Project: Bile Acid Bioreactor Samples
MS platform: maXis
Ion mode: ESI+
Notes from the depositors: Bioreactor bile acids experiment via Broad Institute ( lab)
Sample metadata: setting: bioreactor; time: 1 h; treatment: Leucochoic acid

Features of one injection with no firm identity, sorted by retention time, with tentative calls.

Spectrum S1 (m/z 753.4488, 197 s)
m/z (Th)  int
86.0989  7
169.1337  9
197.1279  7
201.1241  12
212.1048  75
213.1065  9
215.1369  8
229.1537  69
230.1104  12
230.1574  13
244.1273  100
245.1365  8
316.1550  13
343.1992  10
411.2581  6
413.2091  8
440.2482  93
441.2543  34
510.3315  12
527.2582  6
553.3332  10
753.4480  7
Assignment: C35H61N8O10+; most likely C35H60N8O10 as [M+H]+. No structure assigned.
Peak formulas, by exact mass: 753.4480 precursor; 201.1241 C9H17N2O3+; 169.1337 C9H17N2O+

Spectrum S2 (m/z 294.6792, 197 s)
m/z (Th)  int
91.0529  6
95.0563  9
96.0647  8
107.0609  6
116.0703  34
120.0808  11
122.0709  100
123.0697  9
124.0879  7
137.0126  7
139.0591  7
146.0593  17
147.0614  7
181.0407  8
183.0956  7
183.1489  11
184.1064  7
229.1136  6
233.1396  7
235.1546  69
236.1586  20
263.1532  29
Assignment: No annotation.

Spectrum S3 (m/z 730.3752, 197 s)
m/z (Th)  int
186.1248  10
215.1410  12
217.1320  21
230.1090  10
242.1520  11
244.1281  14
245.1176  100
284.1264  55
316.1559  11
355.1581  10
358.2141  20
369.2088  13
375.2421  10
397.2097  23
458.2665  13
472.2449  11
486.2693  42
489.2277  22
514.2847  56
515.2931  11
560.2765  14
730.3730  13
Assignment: Formula candidates: C46H52NO7+, score 0.10.

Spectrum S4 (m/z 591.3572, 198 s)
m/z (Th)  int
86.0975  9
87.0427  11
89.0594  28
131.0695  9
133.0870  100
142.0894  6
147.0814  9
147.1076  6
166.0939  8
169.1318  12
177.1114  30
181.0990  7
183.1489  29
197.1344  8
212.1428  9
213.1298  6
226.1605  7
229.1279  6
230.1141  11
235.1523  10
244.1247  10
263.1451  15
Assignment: Likely HO-PEG13-OH, OCCOCCOCCOCCOCCOCCOCCOCCOCCOCCOCCOCCOCCO (C26H54O14, [M+H]+).
Peak formulas, by exact mass: 263.1451 C19H19O+; 235.1523 C11H23O5+; 213.1298 C15H17O+; 197.1344 C15H17+; 181.0990 C14H13+; 177.1114 C8H17O4+ (*CCOCCOCCOCCO); 147.0814 C10H11O+; 133.0870 C6H13O3+ (*CCOCCOCCO); 131.0695 C6H11O3+; 89.0594 C4H9O2+ (*CCOCCO); 87.0427 C4H7O2+
Candidates for C26H54O14 [M+H]+, with the chance of each: 0.79 HO-PEG13-OH, OCCOCCOCCOCCOCCOCCOCCOCCOCCOCCOCCOCCOCCO; 0.21 something else

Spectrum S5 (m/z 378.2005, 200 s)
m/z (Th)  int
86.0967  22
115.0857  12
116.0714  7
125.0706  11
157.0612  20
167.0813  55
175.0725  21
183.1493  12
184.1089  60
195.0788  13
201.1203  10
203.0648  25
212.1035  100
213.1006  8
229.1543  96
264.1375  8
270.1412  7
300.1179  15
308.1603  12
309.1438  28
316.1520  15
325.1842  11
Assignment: Reads as magnesium adduct ion (MgC18H30N2O5+).

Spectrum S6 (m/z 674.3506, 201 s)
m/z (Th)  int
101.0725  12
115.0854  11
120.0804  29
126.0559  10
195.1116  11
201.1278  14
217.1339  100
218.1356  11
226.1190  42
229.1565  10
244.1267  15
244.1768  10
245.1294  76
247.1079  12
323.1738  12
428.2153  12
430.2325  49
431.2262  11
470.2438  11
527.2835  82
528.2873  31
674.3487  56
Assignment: [M+H]+ of C32H47N7O9; probably CC(C)C(NC(=O)C(CO)NC(=O)C(CCC(N)=O)NC(=O)C1CCCN1C(=O)C1CCCN1C(=O)C(N)Cc1ccccc1)C(=O)O or a near isomer.
Peak formulas, by exact mass: 674.3487 precursor; 247.1079 C13H15N2O3+; 244.1768 C10H22N5O2+; 226.1190 C10H16N3O3+; 217.1339 C13H17N2O+; 201.1278 C14H17O+; 195.1116 C10H15N2O2+; 126.0559 C6H8NO2+; 120.0804 C8H10N+; 115.0854 C5H11N2O+; 101.0725 C4H9N2O+
Candidates for C32H47N7O9 [M+H]+, with the chance of each: 0.72 CC(C)C(NC(=O)C(CO)NC(=O)C(CCC(N)=O)NC(=O)C1CCCN1C(=O)C1CCCN1C(=O)C(N)Cc1ccccc1)C(=O)O; 0.28 something else

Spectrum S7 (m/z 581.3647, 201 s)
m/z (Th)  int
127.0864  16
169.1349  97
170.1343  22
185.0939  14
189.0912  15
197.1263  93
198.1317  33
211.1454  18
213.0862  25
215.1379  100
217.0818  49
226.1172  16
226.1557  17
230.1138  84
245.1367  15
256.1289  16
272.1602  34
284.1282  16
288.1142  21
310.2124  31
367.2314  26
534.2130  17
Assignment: [M+H]+ of C28H48N6O7; a weak lead is CC(C)CC(NC(=O)C(NC(=O)C1CCCN1)C(C)C)C(=O)NCC(=O)N1CCCC1C(=O)NC(C(=O)O)C(C)C or something close to it.
Peak formulas, by exact mass: 310.2124 C16H28N3O3+; 288.1142 C18H14N3O+; 284.1282 C17H18NO3+; 272.1602 C12H22N3O4+; 256.1289 C11H18N3O4+; 230.1138 C9H16N3O4+; 226.1557 C11H20N3O2+; 215.1379 C10H19N2O3+; 211.1454 C11H19N2O2+; 189.0912 C12H13O2+; 169.1349 C9H17N2O+; 127.0864 C6H11N2O+
Candidates for C28H48N6O7 [M+H]+, with the chance of each: 0.41 CC(C)CC(NC(=O)C(NC(=O)C1CCCN1)C(C)C)C(=O)NCC(=O)N1CCCC1C(=O)NC(C(=O)O)C(C)C; 0.59 something else

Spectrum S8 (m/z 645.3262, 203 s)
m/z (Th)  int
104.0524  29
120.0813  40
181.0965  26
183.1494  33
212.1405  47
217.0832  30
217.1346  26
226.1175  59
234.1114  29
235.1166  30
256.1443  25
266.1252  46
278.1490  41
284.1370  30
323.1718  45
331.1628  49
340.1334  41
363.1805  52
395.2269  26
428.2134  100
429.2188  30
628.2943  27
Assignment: Losses from the precursor: NH3 to 628.2943.

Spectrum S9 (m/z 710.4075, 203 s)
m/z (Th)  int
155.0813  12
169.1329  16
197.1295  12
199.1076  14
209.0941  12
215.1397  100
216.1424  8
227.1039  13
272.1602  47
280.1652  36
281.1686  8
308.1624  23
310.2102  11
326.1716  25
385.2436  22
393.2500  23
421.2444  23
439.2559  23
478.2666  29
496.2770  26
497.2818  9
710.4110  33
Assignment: [M+H]+ of C33H55N7O10; a weak lead is CC(C)CC(NC(=O)C(NC(=O)C1CCCN1C(=O)C(N)CCC(=O)O)C(C)C)C(=O)NCC(=O)N1CCCC1C(=O)NC(C(=O)O)C(C)C or something close to it.
Peak formulas, by exact mass: 710.4110 precursor; 280.1652 C14H22N3O3+; 215.1397 C10H19N2O3+; 199.1076 C9H15N2O3+; 197.1295 C10H17N2O2+; 169.1329 C9H17N2O+; 155.0813 C7H11N2O2+
Candidates for C33H55N7O10 [M+H]+, with the chance of each: 0.66 CC(C)CC(NC(=O)C(NC(=O)C1CCCN1C(=O)C(N)CCC(=O)O)C(C)C)C(=O)NCC(=O)N1CCCC1C(=O)NC(C(=O)O)C(C)C; 0.34 something else

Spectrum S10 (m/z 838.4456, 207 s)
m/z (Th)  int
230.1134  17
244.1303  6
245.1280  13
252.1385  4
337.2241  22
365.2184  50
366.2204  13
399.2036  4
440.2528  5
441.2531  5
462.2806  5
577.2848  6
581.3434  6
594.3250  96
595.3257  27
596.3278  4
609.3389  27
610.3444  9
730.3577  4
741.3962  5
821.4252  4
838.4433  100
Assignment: [M+H]+ of C41H59N9O10; a weak lead is CCC(C)C(NC(=O)C1CCCN1C(=O)CNC(=O)C1CCCN1C(=O)C(Cc1ccccc1)NC(=O)C1CCCN1)C(=O)N1CCCC1C(=O)NC(CC(N)=O)C(=O)O or something close to it.
Peak formulas, by exact mass: 838.4433 precursor; 821.4252 C41H57N8O10+ (loss of NH3); 741.3962 C36H53N8O9+ (loss of C5H7NO)
Candidates for C41H59N9O10 [M+H]+, with the chance of each: 0.51 CCC(C)C(NC(=O)C1CCCN1C(=O)CNC(=O)C1CCCN1C(=O)C(Cc1ccccc1)NC(=O)C1CCCN1)C(=O)N1CCCC1C(=O)NC(CC(N)=O)C(=O)O; 0.05 CC(C)CC(NC(=O)C1CCCN1C(=O)CNC(=O)C1CCCN1C(=O)C(Cc1ccccc1)NC(=O)C1CCCN1)C(=O)N1CCCC1C(=O)NC(CC(N)=O)C(=O)O (in silico); 0.44 something else

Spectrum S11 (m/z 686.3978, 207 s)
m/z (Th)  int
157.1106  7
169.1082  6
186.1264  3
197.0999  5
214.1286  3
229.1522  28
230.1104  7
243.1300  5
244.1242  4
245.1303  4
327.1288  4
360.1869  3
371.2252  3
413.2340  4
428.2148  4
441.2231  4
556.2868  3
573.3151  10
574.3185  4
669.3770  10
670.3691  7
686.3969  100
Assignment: [M+H]+ of C33H51N9O7; a weak lead is CCC(C)C(NC(=O)C1CCCN1C(=O)C(Cc1ccccc1)NC(=O)C1CCCN1C(=O)CNC(=O)C(N)CCCNC(=N)N)C(=O)O or something close to it.
Peak formulas, by exact mass: 686.3969 precursor; 670.3691 C32H48N9O7+ (loss of CH4); 669.3770 C33H49N8O7+ (loss of NH3); 214.1286 C8H16N5O2+; 186.1264 C13H16N+; 169.1082 C7H13N4O+
Candidates for C33H51N9O7 [M+H]+, with the chance of each: 0.58 CCC(C)C(NC(=O)C1CCCN1C(=O)C(Cc1ccccc1)NC(=O)C1CCCN1C(=O)CNC(=O)C(N)CCCNC(=N)N)C(=O)O; 0.03 CC(C)CC(NC(=O)C1CCCN1C(=O)C(Cc1ccccc1)NC(=O)C1CCCN1C(=O)CNC(=O)C(N)CCCNC(=N)N)C(=O)O (in silico); 0.39 something else

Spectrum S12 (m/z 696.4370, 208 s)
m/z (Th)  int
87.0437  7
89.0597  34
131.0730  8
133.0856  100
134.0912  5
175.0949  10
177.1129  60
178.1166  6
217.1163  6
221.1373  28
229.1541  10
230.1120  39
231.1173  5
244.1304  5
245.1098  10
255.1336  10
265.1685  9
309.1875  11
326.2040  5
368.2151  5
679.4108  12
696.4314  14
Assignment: Likely HO-PEG15-OH, OCCOCCOCCOCCOCCOCCOCCOCCOCCOCCOCCOCCOCCOCCOCCO (C30H62O16, [M+NH4]+). Likely class: Organooxygen compounds.
Peak formulas, by exact mass: 696.4314 precursor; 679.4108 C30H63O16+ (loss of NH3); 221.1373 C10H21O5+ (*CCOCCOCCOCCOCCO); 177.1129 C8H17O4+ (*CCOCCOCCOCCO); 175.0949 C8H15O4+; 133.0856 C6H13O3+ (*CCOCCOCCO); 89.0597 C4H9O2+ (*CCOCCO); 87.0437 C4H7O2+
Candidates for C30H62O16 [M+NH4]+, with the chance of each: 0.70 HO-PEG15-OH, OCCOCCOCCOCCOCCOCCOCCOCCOCCOCCOCCOCCOCCOCCOCCO; 0.30 something else

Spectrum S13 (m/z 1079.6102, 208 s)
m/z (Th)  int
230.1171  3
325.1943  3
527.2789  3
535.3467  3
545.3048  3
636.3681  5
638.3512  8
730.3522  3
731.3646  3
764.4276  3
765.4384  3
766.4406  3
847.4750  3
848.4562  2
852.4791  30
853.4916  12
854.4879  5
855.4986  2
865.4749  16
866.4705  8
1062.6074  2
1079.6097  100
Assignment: Tentative composition C49H83N12O15+.
Candidates for C49H82N12O15 [M+H]+, with the chance of each: 0.14 CCC(C)C(NC(=O)C(N)CC(N)=O)C(=O)N1CCCC1C(=O)N1CCCC1C(=O)NC(CC(C)C)C(=O)NC(C(=O)NC(CCC(N)=O)C(=O)NC(C(=O)N1CCCC1C(=O)NC(C(=O)O)C(C)C)C(C)O)C(C)O; 0.86 something else

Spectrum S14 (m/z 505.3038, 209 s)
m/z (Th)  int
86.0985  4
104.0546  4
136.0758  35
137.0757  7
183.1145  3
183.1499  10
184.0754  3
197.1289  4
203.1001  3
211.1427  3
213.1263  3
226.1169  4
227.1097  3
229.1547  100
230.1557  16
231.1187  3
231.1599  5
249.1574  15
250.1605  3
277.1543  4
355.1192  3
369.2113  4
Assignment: [M+H]+ of C26H40N4O6; a weak lead is CCC(C)C(NC(=O)C1CCCN1C(=O)C(NC(=O)C(N)Cc1ccc(O)cc1)C(C)CC)C(=O)O or something close to it.
Peak formulas, by exact mass: 277.1543 C15H21N2O3+; 229.1547 C11H21N2O3+; 226.1169 C10H16N3O3+; 183.1499 C10H19N2O+; 136.0758 C8H10NO+
Candidates for C26H40N4O6 [M+H]+, with the chance of each: 0.38 CCC(C)C(NC(=O)C1CCCN1C(=O)C(NC(=O)C(N)Cc1ccc(O)cc1)C(C)CC)C(=O)O; 0.03 CCC(C)C(NC(=O)C1CCCN1C(=O)C(CC(C)C)NC(=O)C(N)Cc1ccc(O)cc1)C(=O)O (in silico); 0.03 CCC(C)C(NC(=O)C(N)Cc1ccc(O)cc1)C(=O)N1CCCC1C(=O)NC(CC(C)C)C(=O)O (in silico); 0.56 something else

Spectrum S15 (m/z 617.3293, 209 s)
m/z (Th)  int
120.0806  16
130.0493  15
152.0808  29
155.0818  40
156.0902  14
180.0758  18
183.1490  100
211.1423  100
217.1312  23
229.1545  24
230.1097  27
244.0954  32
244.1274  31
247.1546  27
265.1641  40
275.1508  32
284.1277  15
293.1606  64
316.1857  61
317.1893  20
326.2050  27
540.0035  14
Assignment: Tentative composition C30H45N6O8+.
Peak formulas, by exact mass: 284.1277 C17H18NO3+; 229.1545 C11H21N2O3+; 183.1490 C10H19N2O+; 180.0758 C8H10N3O2+; 155.0818 C7H11N2O2+; 152.0808 C7H10N3O+; 130.0493 C5H8NO3+; 120.0806 C8H10N+

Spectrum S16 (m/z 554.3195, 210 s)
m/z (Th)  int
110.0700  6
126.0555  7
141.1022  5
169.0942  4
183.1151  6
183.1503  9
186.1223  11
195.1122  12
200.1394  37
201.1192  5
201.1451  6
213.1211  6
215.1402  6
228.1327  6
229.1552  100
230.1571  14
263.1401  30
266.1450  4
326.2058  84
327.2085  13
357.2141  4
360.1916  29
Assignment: Tentative composition C26H44N5O8+.
Peak formulas, by exact mass: 266.1450 C8H20N5O5+; 229.1552 C11H21N2O3+; 215.1402 C10H19N2O3+; 200.1394 C9H18N3O2+; 195.1122 C10H15N2O2+; 186.1223 C8H16N3O2+; 183.1503 C10H19N2O+; 183.1151 C14H15+; 141.1022 C7H13N2O+; 126.0555 C6H8NO2+; 110.0700 C5H8N3+

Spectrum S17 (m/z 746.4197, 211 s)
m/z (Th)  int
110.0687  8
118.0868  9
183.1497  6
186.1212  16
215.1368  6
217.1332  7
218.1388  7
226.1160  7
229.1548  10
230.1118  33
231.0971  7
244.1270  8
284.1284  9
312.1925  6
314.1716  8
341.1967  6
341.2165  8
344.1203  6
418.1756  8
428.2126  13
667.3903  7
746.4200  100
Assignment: Fragments with one fitting formula: 118.0868 C5H12NO2+.

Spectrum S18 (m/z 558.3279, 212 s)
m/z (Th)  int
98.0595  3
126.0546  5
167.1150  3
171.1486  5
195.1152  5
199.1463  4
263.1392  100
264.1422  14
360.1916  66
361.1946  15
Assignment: [M+H]+ of C29H43N5O6; probably CC(C)C(N)C(=O)NC(C(=O)N1CCCC1C(=O)N1CCCC1C(=O)NC(Cc1ccccc1)C(=O)O)C(C)C or a near isomer. Likely class: Polypeptides.
Peak formulas, by exact mass: 263.1392 C14H19N2O3+; 195.1152 C15H15+; 171.1486 C9H19N2O+; 126.0546 C6H8NO2+
Candidates for C29H43N5O6 [M+H]+, with the chance of each: 0.78 CC(C)C(N)C(=O)NC(C(=O)N1CCCC1C(=O)N1CCCC1C(=O)NC(Cc1ccccc1)C(=O)O)C(C)C; 0.22 something else

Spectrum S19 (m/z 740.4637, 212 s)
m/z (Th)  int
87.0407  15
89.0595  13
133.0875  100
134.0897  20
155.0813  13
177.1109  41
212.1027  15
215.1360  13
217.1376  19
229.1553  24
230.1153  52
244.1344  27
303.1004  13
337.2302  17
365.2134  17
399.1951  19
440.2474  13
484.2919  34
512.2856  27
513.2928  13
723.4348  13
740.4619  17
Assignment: Tentative composition C32H70NO17+.
Peak formulas, by exact mass: 740.4619 precursor; 723.4348 C32H67O17+ (loss of NH3); 399.1951 C27H27O3+; 303.1004 C20H15O3+; 244.1344 C15H18NO2+; 177.1109 C8H17O4+; 133.0875 C6H13O3+; 89.0595 C4H9O2+

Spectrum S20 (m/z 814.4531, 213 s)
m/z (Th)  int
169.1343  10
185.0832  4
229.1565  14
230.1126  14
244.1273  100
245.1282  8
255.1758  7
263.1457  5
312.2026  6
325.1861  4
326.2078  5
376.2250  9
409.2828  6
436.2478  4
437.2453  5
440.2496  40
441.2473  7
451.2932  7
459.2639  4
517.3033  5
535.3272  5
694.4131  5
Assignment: C37H64N7O13+; most likely C37H63N7O13 as [M+H]+. No structure assigned. This scan alone may not settle the call.
Peak formulas, by exact mass: 185.0832 C10H9N4+; 169.1343 C9H17N2O+

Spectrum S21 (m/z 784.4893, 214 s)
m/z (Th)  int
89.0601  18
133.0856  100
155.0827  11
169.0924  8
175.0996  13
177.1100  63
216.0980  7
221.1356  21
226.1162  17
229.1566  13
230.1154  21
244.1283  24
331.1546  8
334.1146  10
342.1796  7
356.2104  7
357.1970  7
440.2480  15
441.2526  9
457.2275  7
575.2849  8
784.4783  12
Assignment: [M+NH4]+ of C34H70O18; probably HO-PEG17-OH, OCCOCCOCCOCCOCCOCCOCCOCCOCCOCCOCCOCCOCCOCCOCCOCCOCCO or a near isomer.
Peak formulas, by exact mass: 356.2104 C18H30NO6+; 342.1796 C13H28NO9+; 334.1146 C13H20NO9+; 331.1546 C19H23O5+; 229.1566 C16H21O+; 177.1100 C8H17O4+; 133.0856 C6H13O3+; 89.0601 C4H9O2+
Candidates for C34H70O18 [M+NH4]+, with the chance of each: 0.45 HO-PEG17-OH, OCCOCCOCCOCCOCCOCCOCCOCCOCCOCCOCCOCCOCCOCCOCCOCCOCCO; 0.55 something else

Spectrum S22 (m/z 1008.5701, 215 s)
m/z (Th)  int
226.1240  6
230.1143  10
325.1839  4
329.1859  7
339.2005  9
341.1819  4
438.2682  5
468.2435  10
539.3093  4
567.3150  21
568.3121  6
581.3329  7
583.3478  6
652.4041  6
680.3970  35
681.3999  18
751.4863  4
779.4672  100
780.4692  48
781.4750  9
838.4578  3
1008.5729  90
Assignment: [M+H]+ of C46H77N11O14; a weak lead is CCC(C)C(NC(=O)C(CCC(=O)O)NC(=O)C(CC(C)C)NC(=O)C(CCC(N)=O)NC(=O)C1CCCN1C(=O)C(N)C(C)C)C(=O)NC(C(=O)N1CCCC1C(=O)NC(CC(N)=O)C(=O)O)C(C)C or something close to it.
Candidates for C46H77N11O14 [M+H]+, with the chance of each: 0.61 CCC(C)C(NC(=O)C(CCC(=O)O)NC(=O)C(CC(C)C)NC(=O)C(CCC(N)=O)NC(=O)C1CCCN1C(=O)C(N)C(C)C)C(=O)NC(C(=O)N1CCCC1C(=O)NC(CC(N)=O)C(=O)O)C(C)C; 0.39 something else
